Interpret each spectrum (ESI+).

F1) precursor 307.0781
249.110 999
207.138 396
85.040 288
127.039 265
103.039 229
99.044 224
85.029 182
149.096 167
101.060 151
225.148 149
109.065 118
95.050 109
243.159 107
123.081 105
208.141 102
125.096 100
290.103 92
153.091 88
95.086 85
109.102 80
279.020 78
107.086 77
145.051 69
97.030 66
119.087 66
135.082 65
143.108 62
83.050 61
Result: By mass alone: 149.096 C10H13O+, 145.051 C7H5N4+, 127.039 C6H7O3+, 125.096 C8H13O+, 123.081 C8H11O+, 109.102 C8H13+, 109.065 C7H9O+, 107.086 C8H11+, 103.039 C4H7O3+, 101.060 C5H9O2+, 99.044 C5H7O2+, 95.086 C7H11+, 95.050 C6H7O+, 85.040 C3H5N2O+, 85.029 C4H5O2+. Elutes at 2.0 min.

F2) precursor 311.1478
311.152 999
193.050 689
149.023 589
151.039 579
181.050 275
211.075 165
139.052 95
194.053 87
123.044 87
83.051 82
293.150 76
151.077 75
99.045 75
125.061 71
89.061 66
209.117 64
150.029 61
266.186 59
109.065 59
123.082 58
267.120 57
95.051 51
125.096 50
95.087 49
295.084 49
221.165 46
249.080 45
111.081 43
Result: By mass alone: 125.096 C8H13O+, 123.044 C7H7O2+, 111.081 C7H11O+, 109.065 C7H9O+, 99.045 C5H7O2+. Formula candidates: C16H23O6+, score 0.16. Elutes at 2.0 min.

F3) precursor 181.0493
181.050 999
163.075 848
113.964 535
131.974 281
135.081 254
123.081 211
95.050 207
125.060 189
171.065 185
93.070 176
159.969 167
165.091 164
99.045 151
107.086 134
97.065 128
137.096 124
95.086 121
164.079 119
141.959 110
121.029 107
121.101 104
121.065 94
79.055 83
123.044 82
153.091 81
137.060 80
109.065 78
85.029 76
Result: The ion is C9H9O4+. Some main peaks are unassigned, so the spectrum may be mixed. Elutes at 2.1 min.

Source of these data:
Source: Homo sapiens
Acquired on: Q Exactive
Preparation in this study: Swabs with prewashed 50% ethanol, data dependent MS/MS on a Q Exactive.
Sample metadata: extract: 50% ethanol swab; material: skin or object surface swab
Project: MS Group 4 Person 4.1 through 4.4
Accession: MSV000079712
